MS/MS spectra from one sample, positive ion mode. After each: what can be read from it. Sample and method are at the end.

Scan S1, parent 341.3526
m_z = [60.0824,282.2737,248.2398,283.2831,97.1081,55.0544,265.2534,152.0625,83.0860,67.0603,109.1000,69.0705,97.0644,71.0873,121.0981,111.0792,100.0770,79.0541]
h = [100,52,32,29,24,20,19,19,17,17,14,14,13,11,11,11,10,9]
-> Ion formula probably C21H45N2O+. A better scan would help confirm this. Some main peaks are unassigned, so the spectrum may be mixed. tR 533 s.

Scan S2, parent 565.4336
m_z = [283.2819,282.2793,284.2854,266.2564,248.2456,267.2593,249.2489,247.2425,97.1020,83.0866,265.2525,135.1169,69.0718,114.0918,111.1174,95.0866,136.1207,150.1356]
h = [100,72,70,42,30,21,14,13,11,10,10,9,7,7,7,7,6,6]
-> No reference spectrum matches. No formula scored well. By mass alone: 135.1169 C10H15+, 114.0918 C6H12NO+, 111.1174 C8H15+, 97.1020 C7H13+, 95.0866 C7H11+, 83.0866 C6H11+. tR 534 s.

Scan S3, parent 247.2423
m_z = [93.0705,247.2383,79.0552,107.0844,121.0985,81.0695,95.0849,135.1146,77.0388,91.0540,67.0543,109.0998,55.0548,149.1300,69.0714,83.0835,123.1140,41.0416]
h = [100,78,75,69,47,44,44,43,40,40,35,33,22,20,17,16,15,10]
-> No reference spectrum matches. No formula scored well. By mass alone: 95.0849 C7H11+, 93.0705 C7H9+, 91.0540 C7H7+, 81.0695 C6H9+, 79.0552 C6H7+, 77.0388 C6H5+, 67.0543 C5H7+, 55.0548 C4H7+. Possible markers: 91.0540 (benzyl or tropylium). tR 534 s.

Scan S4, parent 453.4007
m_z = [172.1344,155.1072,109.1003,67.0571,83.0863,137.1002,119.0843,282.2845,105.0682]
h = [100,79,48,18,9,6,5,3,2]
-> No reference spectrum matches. No formula scored well. By mass alone: 172.1344 C9H18NO2+, 155.1072 C9H15O2+, 83.0863 C6H11+. tR 534 s.

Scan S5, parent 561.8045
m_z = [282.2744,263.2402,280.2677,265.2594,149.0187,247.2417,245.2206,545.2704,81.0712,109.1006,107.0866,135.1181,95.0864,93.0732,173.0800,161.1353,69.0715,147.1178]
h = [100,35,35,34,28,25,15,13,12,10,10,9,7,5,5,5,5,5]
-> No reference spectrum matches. No formula scored well. By mass alone: 109.1006 C8H13+, 107.0866 C8H11+, 95.0864 C7H11+. tR 534 s.

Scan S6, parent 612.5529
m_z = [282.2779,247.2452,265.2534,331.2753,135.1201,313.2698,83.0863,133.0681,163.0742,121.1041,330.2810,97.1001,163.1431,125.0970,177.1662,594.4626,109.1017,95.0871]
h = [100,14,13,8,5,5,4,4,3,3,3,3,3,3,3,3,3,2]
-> Ion formula probably C37H74NO5+. A better scan would help confirm this. tR 535 s.
Peak assignments: m/z 265.2534 C18H33O+; m/z 282.2779 C18H36NO+

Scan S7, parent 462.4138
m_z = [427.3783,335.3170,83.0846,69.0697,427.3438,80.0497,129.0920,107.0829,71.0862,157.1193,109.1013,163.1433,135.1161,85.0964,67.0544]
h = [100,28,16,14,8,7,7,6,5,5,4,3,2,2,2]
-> A weak lead: MG 23:0;O, C26H52O5, [M+NH4]+. tR 536 s.
Peak assignments: m/z 69.0697 C5H9+; m/z 71.0862 C5H11+; m/z 83.0846 C6H11+; m/z 109.1013 C8H13+; m/z 129.0920 C7H13O2+; m/z 427.3783 C26H51O4+ loss of H2O + NH3

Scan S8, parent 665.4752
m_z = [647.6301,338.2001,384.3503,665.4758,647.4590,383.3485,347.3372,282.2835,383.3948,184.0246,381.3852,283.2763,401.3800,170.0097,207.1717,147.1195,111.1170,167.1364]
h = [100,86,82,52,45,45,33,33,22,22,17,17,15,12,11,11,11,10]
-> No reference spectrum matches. No formula scored well. By mass alone: 170.0097 C6H4NO5+, 111.1170 C8H15+. tR 536 s.

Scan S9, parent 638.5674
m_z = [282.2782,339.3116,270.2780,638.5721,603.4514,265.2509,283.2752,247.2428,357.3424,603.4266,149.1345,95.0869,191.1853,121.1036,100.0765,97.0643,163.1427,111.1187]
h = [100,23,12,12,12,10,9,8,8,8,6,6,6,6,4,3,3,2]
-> Ion formula probably C39H76NO5+. A better scan would help confirm this. tR 537 s.
Peak assignments: m/z 100.0765 C5H10NO+; m/z 247.2428 C18H31+; m/z 270.2780 C17H36NO+; m/z 282.2782 C18H36NO+; m/z 638.5721 precursor

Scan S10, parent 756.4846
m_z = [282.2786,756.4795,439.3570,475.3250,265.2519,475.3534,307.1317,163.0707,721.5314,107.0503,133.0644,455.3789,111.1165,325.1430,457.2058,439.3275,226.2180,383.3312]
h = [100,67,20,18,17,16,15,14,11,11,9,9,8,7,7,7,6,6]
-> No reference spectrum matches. No formula scored well. By mass alone: 111.1165 C8H15+, 107.0503 C7H7O+. tR 537 s.

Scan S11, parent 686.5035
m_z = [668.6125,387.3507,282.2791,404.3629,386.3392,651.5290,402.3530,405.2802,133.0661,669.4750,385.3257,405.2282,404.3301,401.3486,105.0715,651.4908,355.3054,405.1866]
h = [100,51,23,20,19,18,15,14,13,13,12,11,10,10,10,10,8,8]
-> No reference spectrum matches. No formula scored well. Precursor loses NH3 to 669.4750. tR 538 s.

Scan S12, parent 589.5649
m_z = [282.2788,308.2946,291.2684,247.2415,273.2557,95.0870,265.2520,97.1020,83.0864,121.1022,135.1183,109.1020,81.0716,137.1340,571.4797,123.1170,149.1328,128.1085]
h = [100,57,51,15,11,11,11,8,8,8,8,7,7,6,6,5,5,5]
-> C38H73N2O2+; most likely C38H72N2O2 as [M+H]+. No structure assigned. tR 538 s.
Peak assignments: m/z 83.0864 C6H11+; m/z 97.1020 C7H13+; m/z 109.1020 C8H13+; m/z 121.1022 C9H13+; m/z 123.1170 C9H15+; m/z 149.1328 C11H17+; m/z 247.2415 C18H31+; m/z 265.2520 C18H33O+; m/z 273.2557 C15H33N2O2+; m/z 282.2788 C18H36NO+; m/z 291.2684 C20H35O+; m/z 308.2946 C20H38NO+

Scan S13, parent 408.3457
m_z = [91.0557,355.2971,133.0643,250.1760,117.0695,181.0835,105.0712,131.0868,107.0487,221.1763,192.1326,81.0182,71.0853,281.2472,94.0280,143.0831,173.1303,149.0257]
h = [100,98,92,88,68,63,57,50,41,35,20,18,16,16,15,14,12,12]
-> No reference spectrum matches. No formula scored well. By mass alone: 117.0695 C9H9+, 71.0853 C5H11+. tR 539 s.

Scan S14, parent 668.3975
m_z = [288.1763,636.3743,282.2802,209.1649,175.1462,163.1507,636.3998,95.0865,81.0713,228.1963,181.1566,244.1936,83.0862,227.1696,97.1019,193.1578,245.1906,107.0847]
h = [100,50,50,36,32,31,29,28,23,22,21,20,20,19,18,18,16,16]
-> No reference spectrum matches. No formula scored well. Precursor loses CH4O to 636.3743. By mass alone: 97.1019 C7H13+, 95.0865 C7H11+, 83.0862 C6H11+. tR 539 s.

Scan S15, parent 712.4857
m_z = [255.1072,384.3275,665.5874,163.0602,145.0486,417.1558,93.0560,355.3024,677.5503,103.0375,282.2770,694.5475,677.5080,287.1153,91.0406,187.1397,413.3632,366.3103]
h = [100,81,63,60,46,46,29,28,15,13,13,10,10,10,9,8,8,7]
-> Ion formula probably C35H70NO13+. tR 540 s.
Peak assignments: m/z 145.0486 C6H9O4+; m/z 163.0602 C6H11O5+; m/z 255.1072 C9H19O8+; m/z 384.3275 C26H42NO+; m/z 413.3632 C25H49O4+

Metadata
Source given for the study: unidentified soil organisms
Instrument: TripleTOF 5600
Sample: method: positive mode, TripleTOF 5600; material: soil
Title: Nitrogen deposition soil samples
MassIVE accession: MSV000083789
